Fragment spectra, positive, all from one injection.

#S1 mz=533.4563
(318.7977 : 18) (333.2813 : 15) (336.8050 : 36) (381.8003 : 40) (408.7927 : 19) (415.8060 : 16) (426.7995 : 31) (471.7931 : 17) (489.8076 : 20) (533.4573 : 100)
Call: Composition C32H62NaO4+; not identified further. Another ion of the same compound would help confirm this. Some main peaks are unassigned, so the spectrum may be mixed. Observed at 11.9 min.

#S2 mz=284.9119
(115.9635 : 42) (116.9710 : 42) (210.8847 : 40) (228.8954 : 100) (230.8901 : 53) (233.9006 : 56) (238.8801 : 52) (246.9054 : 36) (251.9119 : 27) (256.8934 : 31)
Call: Likely inorganic or metal-containing ion. Observed at 12.0 min.

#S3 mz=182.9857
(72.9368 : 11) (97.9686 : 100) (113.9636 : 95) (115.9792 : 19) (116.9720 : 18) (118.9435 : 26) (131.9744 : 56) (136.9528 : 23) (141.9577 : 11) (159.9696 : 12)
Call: Likely inorganic or metal-containing ion. Observed at 12.4 min.

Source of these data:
Organism or sample type: Homo sapiens
MS platform: maXis
Preparation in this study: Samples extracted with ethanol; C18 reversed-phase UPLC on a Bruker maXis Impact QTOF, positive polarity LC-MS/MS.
Method: C18 RP-UPLC maXis Impact positive mode
Material: feces
Clinical group: healthy late preterm infant
